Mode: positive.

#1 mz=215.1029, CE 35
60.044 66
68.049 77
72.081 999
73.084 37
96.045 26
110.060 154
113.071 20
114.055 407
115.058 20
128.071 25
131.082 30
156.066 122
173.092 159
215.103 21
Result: C9H15N2O4+; most likely C9H14N2O4 as [M+H]+. No structure assigned. Class: Carboxylic acids and derivatives. The spectrum may be mixed. Elutes at 1.2 min.
Peak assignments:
- 215.103 C9H15N2O4+ precursor
- 173.092 C7H13N2O3+ (loss of C2H2O)
- 156.066 C7H10NO3+ (loss of C2H5NO)
- 114.055 C5H8NO2+
- 110.060 C6H8NO+
- 72.081 C4H10N+
- 68.049 C4H6N+
- 60.044 C2H6NO+

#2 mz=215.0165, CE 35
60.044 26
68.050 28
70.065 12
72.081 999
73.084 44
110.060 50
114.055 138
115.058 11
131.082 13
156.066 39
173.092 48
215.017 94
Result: Ion formula probably C6H8NaO7+. This scan alone may not settle the call. Much of the strong signal is not assigned to this ion. Elutes at 1.2 min.

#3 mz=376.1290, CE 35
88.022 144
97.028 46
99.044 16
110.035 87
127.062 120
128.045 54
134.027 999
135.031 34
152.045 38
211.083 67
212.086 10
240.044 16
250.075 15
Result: [M+H]+ of C13H21N5O6S, probably NC(=O)c1ncn(C2OC(CSCCC(N)C(=O)O)C(O)C2O)c1N. Elutes at 1.3 min.
Ranked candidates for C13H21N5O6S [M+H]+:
- NC(=O)c1ncn(C2OC(CSCCC(N)C(=O)O)C(O)C2O)c1N 0.77
- not listed 0.23
Peak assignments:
- 211.083 C8H11N4O3+
- 134.027 C4H8NO2S+
- 128.045 C4H6N3O2+
- 127.062 C4H7N4O+
- 110.035 C4H4N3O+
- 97.028 C5H5O2+
- 88.022 C3H6NS+

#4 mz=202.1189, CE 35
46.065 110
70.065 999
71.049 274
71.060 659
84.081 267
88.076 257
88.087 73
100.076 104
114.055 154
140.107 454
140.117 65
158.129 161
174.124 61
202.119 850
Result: Tentatively 2-Oxo-5-(3,3-dimethylguanidine-1-yl)pentanoic acid, CN(C)C(N)=NCCCC(=O)C(=O)O (C8H15N3O3, [M+H]+). Class: Carboxylic acids and derivatives. Elutes at 1.3 min.
Ranked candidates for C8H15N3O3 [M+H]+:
- 2-Oxo-5-(3,3-dimethylguanidine-1-yl)pentanoic acid, CN(C)C(N)=NCCCC(=O)C(=O)O 0.58
- 5-(3,3'-dimethylguanidino)-2-oxopentanoate, CN=C(NC)NCCCC(=O)C(=O)O 0.33
- not listed 0.09
Peak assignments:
- 202.119 C8H16N3O3+ precursor
- 174.124 C7H16N3O2+ (loss of CO)
- 158.129 C7H16N3O+ (loss of CO2)
- 140.117 C7H14N3+ (loss of CH2O3)
- 114.055 C5H8NO2+ (loss of C3H8N2O)
- 100.076 C5H10NO+
- 88.087 C3H10N3+
- 88.076 C4H10NO+
- 84.081 C5H10N+
- 71.060 C3H7N2+
- 71.049 C4H7O+
- 70.065 C4H8N+
- 46.065 C2H8N+

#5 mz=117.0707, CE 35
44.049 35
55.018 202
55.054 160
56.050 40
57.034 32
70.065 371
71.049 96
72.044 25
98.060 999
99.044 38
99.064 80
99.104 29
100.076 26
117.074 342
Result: No confident match or formula. Elutes at 1.3 min.

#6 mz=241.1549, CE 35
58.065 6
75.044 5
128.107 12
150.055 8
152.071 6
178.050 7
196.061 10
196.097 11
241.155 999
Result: C12H21N2O3+; most likely C12H20N2O3 as [M+H]+. No structure assigned. This scan alone may not settle the call. Elutes at 1.3 min.
Peak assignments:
- 241.155 C12H21N2O3+ precursor
- 196.097 C10H14NO3+ (loss of C2H7N)
- 152.071 C8H10NO2+ (loss of C4H11NO)
- 128.107 C7H14NO+
- 75.044 C3H7O2+
- 58.065 C3H8N+

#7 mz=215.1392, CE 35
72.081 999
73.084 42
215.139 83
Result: C10H19N2O3+; most likely C10H18N2O3 as [M+H]+. No structure assigned. Elutes at 1.4 min.
Ranked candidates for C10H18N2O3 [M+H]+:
- CC(C(=O)N1CCCC1C(=O)O)N(C)C 0.16
- Valylproline, CC(C)C(N)C(=O)N1CCCC1C(=O)O 0.04
- not listed 0.80
Peak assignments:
- 215.139 C10H19N2O3+ precursor
- 72.081 C4H10N+

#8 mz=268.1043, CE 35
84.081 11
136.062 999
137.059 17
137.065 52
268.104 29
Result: [M+H]+ of C10H13N5O4; a weak lead is Adenosine, Nc1ncnc2c1ncn2C1OC(CO)C(O)C1O or something close to it. Elutes at 1.4 min.
Ranked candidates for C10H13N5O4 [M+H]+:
- Adenosine, Nc1ncnc2c1ncn2C1OC(CO)C(O)C1O 0.36
- 2-(hydroxymethyl)-5-(2-imino-1H-purin-9-yl)oxolane-3,4-diol, N=c1nc2c(c[nH]1)ncn2C1OC(CO)C(O)C1O 0.05
- not listed 0.59
Peak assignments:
- 268.104 C10H14N5O4+ precursor
- 136.062 C5H6N5+

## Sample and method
Instrument: Thermo Orbitrap Exploris 480
Study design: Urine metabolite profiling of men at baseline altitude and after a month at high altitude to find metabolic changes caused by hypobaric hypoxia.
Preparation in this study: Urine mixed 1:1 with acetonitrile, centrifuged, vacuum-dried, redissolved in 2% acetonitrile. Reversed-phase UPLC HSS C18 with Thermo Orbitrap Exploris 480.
Run type: pooled QC
Run details: sample source: Solvent Mixture; chromatography: Reversed phase; ACQUITY UPLC HSS C18 (100 x 2.1mm,1.8um)
Study: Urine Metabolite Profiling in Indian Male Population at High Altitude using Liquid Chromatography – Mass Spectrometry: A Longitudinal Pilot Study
